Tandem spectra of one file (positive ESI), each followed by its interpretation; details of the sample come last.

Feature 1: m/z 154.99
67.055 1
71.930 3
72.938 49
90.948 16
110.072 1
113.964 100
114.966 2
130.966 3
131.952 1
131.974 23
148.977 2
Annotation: Reads as inorganic or metal-containing ion. Estimated probability 0.80. tR 3.6 min.

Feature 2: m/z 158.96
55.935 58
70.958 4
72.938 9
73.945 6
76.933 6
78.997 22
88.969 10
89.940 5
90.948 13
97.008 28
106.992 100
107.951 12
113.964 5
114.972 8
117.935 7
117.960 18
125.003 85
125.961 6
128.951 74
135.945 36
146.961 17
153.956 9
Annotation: Reads as inorganic or metal-containing ion. Estimated probability 0.80. tR 3.6 min.

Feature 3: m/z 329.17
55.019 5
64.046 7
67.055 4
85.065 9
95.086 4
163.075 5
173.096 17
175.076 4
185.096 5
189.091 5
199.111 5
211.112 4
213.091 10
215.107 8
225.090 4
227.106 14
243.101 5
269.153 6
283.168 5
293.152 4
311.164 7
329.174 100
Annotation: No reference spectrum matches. Formula: undetermined. By mass alone: 95.086 C7H11+, 85.065 C5H9O+, 67.055 C5H7+, 55.019 C3H3O+. tR 3.6 min.

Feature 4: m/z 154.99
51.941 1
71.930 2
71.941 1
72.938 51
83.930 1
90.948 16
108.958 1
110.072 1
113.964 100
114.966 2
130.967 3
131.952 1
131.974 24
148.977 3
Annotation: Reads as inorganic or metal-containing ion. Estimated probability 0.80. tR 3.7 min.

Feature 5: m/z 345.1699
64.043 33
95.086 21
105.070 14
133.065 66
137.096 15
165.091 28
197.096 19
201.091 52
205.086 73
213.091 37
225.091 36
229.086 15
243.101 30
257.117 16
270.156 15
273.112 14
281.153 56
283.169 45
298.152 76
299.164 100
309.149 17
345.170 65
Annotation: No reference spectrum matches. Formula: undetermined. By mass alone: 137.096 C9H13O+, 105.070 C8H9+, 95.086 C7H11+. tR 3.7 min.

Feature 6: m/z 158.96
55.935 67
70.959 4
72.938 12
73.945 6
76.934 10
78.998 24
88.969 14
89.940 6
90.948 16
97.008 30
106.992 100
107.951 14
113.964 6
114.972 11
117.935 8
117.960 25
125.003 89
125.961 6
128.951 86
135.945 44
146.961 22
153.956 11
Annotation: Reads as inorganic or metal-containing ion. Estimated probability 0.80. tR 3.7 min.

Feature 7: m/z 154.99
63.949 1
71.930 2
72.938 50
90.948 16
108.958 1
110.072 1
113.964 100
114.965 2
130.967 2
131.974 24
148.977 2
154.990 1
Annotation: Reads as inorganic or metal-containing ion. Estimated probability 0.80. tR 3.7 min.

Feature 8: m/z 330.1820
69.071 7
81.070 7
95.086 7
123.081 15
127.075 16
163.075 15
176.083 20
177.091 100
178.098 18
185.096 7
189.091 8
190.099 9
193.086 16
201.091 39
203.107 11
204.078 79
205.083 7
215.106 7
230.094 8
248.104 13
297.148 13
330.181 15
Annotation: Likely calcium adduct ion: CaC12H31N2O4Na+. Estimated probability 0.54. tR 3.7 min.

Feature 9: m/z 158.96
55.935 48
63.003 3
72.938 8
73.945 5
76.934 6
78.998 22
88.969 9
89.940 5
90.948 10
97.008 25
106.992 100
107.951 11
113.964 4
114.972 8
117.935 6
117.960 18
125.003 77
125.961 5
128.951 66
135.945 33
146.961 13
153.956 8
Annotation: Reads as inorganic or metal-containing ion. Estimated probability 0.80. tR 3.7 min.

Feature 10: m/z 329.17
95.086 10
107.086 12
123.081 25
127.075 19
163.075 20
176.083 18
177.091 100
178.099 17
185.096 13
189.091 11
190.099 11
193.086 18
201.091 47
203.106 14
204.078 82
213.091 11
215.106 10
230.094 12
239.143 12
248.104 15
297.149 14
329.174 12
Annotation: Likely calcium adduct ion: CaC15H31NO2S+. Estimated probability 0.52. tR 3.8 min.

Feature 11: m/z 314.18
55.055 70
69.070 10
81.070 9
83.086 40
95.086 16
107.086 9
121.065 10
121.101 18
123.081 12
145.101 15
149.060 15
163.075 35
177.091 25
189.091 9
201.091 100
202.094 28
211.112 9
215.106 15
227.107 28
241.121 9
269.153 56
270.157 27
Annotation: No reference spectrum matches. Formula: undetermined. By mass alone: 123.081 C8H11O+, 121.065 C8H9O+, 107.086 C8H11+, 95.086 C7H11+, 83.086 C6H11+, 81.070 C6H9+, 69.070 C5H9+, 55.055 C4H7+. tR 3.8 min.

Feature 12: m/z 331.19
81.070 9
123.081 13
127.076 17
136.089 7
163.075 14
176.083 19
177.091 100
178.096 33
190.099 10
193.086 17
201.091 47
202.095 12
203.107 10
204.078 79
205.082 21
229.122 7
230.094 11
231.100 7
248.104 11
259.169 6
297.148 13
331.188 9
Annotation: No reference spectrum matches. Formula: undetermined. By mass alone: 127.076 C7H11O2+, 123.081 C8H11O+, 81.070 C6H9+. tR 3.8 min.

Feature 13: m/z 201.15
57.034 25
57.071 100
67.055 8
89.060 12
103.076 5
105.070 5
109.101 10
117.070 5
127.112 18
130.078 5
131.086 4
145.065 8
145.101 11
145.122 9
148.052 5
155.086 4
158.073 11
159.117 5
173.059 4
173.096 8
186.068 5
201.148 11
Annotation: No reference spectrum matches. Formula: undetermined. By mass alone: 159.117 C12H15+, 145.101 C11H13+, 127.112 C8H15O+, 109.101 C8H13+, 103.076 C5H11O2+, 89.060 C4H9O2+, 67.055 C5H7+, 57.071 C4H9+, 57.034 C3H5O+. tR 3.8 min.

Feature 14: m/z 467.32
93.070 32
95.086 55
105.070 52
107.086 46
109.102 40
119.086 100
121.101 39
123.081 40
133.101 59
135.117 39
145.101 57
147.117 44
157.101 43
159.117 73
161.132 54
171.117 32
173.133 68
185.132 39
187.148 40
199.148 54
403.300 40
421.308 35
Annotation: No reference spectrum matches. Formula: undetermined. By mass alone: 173.133 C13H17+, 171.117 C13H15+, 161.132 C12H17+, 159.117 C12H15+, 157.101 C12H13+, 147.117 C11H15+, 145.101 C11H13+, 123.081 C8H11O+, 119.086 C9H11+, 109.102 C8H13+, 107.086 C8H11+, 105.070 C8H9+, 95.086 C7H11+, 93.070 C7H9+. tR 3.8 min.

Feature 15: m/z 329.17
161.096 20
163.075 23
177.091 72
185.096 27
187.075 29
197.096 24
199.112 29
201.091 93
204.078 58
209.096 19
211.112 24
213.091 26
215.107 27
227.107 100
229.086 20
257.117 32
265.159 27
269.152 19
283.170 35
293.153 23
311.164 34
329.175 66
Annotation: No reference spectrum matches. Formula: undetermined. tR 3.8 min.

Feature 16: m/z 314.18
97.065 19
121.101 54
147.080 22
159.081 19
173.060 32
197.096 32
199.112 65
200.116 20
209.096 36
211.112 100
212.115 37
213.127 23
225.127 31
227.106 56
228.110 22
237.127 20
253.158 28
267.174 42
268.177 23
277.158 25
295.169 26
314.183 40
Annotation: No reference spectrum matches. Formula: undetermined. By mass alone: 97.065 C6H9O+. tR 3.8 min.

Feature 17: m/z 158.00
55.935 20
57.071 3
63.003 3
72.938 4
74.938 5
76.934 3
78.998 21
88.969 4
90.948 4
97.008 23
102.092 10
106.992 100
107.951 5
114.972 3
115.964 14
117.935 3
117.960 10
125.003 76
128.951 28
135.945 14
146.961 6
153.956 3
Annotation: Reads as inorganic or metal-containing ion. This scan alone may not settle the call. Estimated probability 0.78. tR 3.9 min.

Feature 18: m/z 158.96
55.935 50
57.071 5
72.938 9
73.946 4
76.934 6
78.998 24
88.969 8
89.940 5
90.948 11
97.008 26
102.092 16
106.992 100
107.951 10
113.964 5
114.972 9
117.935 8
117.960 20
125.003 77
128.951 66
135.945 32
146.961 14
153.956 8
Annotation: Reads as inorganic or metal-containing ion. Estimated probability 0.80. tR 3.9 min.

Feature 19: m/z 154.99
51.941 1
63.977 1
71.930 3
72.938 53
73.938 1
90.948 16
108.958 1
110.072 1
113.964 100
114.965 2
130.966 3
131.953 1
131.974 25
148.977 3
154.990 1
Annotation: Reads as inorganic or metal-containing ion. Estimated probability 0.80. tR 3.9 min.

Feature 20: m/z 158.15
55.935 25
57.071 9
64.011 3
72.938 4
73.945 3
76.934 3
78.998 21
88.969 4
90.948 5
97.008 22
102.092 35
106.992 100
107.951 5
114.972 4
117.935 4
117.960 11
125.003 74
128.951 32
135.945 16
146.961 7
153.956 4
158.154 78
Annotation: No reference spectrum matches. Formula: undetermined. tR 3.9 min.

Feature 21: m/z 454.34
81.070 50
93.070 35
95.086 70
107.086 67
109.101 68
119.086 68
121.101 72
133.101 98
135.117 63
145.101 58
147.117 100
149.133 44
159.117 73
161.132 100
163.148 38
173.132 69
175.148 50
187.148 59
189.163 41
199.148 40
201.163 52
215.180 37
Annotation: C30H45O3+; most likely C30H46O4 as [M+H-H2O]+. No structure assigned. What was isolated is the M+1 isotope of that ion. Estimated probability 0.70. tR 3.9 min.

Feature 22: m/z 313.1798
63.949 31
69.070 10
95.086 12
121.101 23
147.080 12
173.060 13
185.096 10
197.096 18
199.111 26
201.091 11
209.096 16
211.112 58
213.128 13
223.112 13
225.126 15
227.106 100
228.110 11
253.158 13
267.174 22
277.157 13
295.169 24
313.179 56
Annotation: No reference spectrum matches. Formula: undetermined. By mass alone: 95.086 C7H11+, 69.070 C5H9+. tR 3.9 min.

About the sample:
Sample origin: Euphorbiaceae
Instrument: Q-Exactive Plus
Preparation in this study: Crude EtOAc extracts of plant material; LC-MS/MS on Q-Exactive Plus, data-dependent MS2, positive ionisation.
Method: Q-Exactive Plus, ddMS2, positive mode
Extract: ethyl acetate
Setting: New Caledonia
Material: plant crude extract
Dataset: New Caledonian Euphorbiaceae part2
Accession: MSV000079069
